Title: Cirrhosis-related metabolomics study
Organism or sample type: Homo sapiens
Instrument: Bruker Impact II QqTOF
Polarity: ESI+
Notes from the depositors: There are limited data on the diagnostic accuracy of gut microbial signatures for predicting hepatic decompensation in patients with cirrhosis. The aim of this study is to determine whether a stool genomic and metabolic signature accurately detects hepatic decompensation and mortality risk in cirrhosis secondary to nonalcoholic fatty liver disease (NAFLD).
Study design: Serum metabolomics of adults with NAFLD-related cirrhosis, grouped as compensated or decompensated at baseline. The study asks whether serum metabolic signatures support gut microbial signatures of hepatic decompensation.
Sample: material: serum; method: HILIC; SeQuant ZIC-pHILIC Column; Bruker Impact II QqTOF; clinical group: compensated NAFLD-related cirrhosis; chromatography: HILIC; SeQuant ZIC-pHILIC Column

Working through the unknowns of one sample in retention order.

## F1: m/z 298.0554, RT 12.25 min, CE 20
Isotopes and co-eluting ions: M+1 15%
strong (>30%): 85.039 [C3H5N2O+] 122.028 [C3H8NO2S+] 130.051 [C5H8NO3+] 177.034 [C5H9N2O3S+] 298.053 [C8H16N3O5S2+ (precursor)]
medium (5-30%): 131.046 [C4H7N2O3+]
ID: [M+H]+ of C8H15N3O5S2; probably Cystinylglycine, NC(CSSCC(N)C(=O)NCC(=O)O)C(=O)O or a near isomer. Class: Carboxylic acids and derivatives. Estimated probability 0.81.
Ranked candidates for C8H15N3O5S2 [M+H]+: Cystinylglycine, NC(CSSCC(N)C(=O)NCC(=O)O)C(=O)O: 81% | NCC(=O)NC(CSSCC(N)C(=O)O)C(=O)O: 9% | something else: 10%

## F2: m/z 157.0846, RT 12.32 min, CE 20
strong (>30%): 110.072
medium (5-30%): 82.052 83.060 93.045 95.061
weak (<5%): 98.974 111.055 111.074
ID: By mass alone: 95.061 C5H7N2+. Tentative formulas, best first: C8H13O3+ (32% of fragment height).

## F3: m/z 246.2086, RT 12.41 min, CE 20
strong (>30%): 88.077 [C4H10NO+] 246.206 [C13H28NO3+ (precursor)]
medium (5-30%): 106.087 [C4H12NO2+]
ID: Composition C13H28NO3+; not identified further. This scan alone may not settle the call. Estimated probability 0.96.

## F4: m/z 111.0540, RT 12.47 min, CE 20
strong (>30%): 82.052 83.061 [C4H7N2+] 111.055 [C5H7N2O+ (precursor)]
ID: [M+H]+ of C5H6N2O, probably Imidazole-4-acetaldehyde, O=CCc1c[nH]cn1. Estimated probability 0.82.
Ranked candidates for C5H6N2O [M+H]+: Imidazole-4-acetaldehyde, O=CCc1c[nH]cn1: 82% | something else: 18%

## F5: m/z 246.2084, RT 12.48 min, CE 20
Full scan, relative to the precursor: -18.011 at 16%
strong (>30%): 246.207 [C13H28NO3+ (precursor)]
medium (5-30%): 88.076 [C4H10NO+] 228.195 [C13H26NO2+]
ID: Likely formula C13H27NO3 ([M+H]+, ion C13H28NO3+). This scan alone may not settle the call. Estimated probability 0.74.
Ranked candidates: N-(1,3-dihydroxybutan-2-yl)nonanamide, CCCCCCCCC(=O)NC(CO)C(C)O as [M+H]+: 8% | Tridecanoic acid, 13-oxo-, O=CCCCCCCCCCCCC(=O)O as [M+NH4]+: 3% | something else: 89%

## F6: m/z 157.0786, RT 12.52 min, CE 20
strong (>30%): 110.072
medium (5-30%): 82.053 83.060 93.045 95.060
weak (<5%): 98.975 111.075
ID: Best ion formula, uncertain: C6H10N3O2+. What was isolated is the M+1 isotope of that ion. Estimated probability 0.68.

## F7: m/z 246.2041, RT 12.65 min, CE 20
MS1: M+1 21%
strong (>30%): 246.205 [C13H28NO3+ (precursor)]
medium (5-30%): 81.070 [C6H9+] 88.076 [C4H10NO+]
ID: Likely formula C13H27NO3 ([M+H]+, ion C13H28NO3+). This scan alone may not settle the call. Estimated probability 0.82.

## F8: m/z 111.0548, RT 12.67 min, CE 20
strong (>30%): 82.053 83.061 [C4H7N2+]
ID: [M+H]+ of C5H6N2O, probably Imidazole-4-acetaldehyde, O=CCc1c[nH]cn1. Class: Azoles. Estimated probability 0.82.
Ranked candidates for C5H6N2O [M+H]+: Imidazole-4-acetaldehyde, O=CCc1c[nH]cn1: 82% | something else: 18%

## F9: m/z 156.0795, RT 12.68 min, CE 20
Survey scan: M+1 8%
strong (>30%): 110.072 [C5H8N3+]
medium (5-30%): 82.053 83.060 [C4H7N2+] 93.045 [C5H5N2+] 95.061 [C5H7N2+] 111.075 156.077 [C6H10N3O2+ (precursor)]
weak (<5%): 81.045 98.975
ID: [M+H]+ of C6H9N3O2; a weak lead is histidine, NC(Cc1c[nH]cn1)C(=O)O or something close to it. Estimated probability 0.60.
Ranked candidates for C6H9N3O2 [M+H]+: histidine, NC(Cc1c[nH]cn1)C(=O)O: 30% | 3-Imidazolyl-alanine, NC(Cc1ncc[nH]1)C(=O)O: 4% | something else: 66%

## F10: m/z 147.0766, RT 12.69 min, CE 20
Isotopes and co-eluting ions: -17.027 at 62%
strong (>30%): 84.044 [C4H6NO+] 130.051 [C5H8NO3+]
ID: Likely formula C5H10N2O3 ([M+H]+, ion C5H11N2O3+). Estimated probability 0.86.
Ranked candidates for C5H10N2O3 [M+H]+: Glutamine, NC(=O)CCC(N)C(=O)O: 44% | something else: 56%

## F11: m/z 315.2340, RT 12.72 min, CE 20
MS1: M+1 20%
strong (>30%): 315.231 [C21H31O2+ (precursor)]
medium (5-30%): 81.070 [C6H9+] 93.070 [C7H9+] 135.119 [C10H15+] 193.121 [C12H17O2+] 299.198 [C20H27O2+] 313.216
ID: [M+H]+ of C21H30O2; a weak lead is Cannabidiol, C=C(C)C1CCC(C)=CC1c1c(O)cc(CCCCC)cc1O or something close to it. This scan alone may not settle the call. Estimated probability 0.56.
Ranked candidates for C21H30O2 [M+H]+: delta-8-tetrahydrocannabinol, CCCCCc1cc(O)c2c(c1)OC(C)(C)C1CC=C(C)CC21: 15% | Cannabidiol, C=C(C)C1CCC(C)=CC1c1c(O)cc(CCCCC)cc1O: 15% | Abnormal cannabidiol, C=C(C)C1CCC(C)=CC1c1c(O)cc(O)cc1CCCCC: 4% | something else: 66%

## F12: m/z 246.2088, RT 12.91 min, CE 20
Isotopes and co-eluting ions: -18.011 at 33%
strong (>30%): 88.075 [C4H10NO+] 133.029 246.206 [C13H28NO3+ (precursor)]
medium (5-30%): 106.086 [C4H12NO2+]
ID: Best ion formula, uncertain: C13H28NO3+. This scan alone may not settle the call. Estimated probability 0.88.

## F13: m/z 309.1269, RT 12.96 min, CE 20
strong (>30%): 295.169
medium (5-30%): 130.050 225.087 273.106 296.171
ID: Best ion formula, uncertain: C11H21N2O8+. This scan alone may not settle the call. Much of the strong signal is not assigned to this ion.

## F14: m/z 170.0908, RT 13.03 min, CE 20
strong (>30%): 96.068 109.076 [C6H9N2+] 124.087 [C6H10N3+] 170.094 [C7H12N3O2+ (precursor)]
ID: Likely formula C7H11N3O2 ([M+H]+, ion C7H12N3O2+). This scan alone may not settle the call. Estimated probability 0.93.
Ranked candidates for C7H11N3O2 [M+H]+: 1-Methyl-L-histidine, Cn1cnc(CC(N)C(=O)O)c1: 36% | 3-methylhistidine, Cn1cncc1CC(N)C(=O)O: 26% | something else: 38%

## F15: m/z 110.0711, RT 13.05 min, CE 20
strong (>30%): 82.052 83.060 [C4H7N2+] 110.071 [C5H8N3+ (precursor)]
ID: Composition C5H8N3+; not identified further. Possibly formed in the source. Estimated probability 0.96.
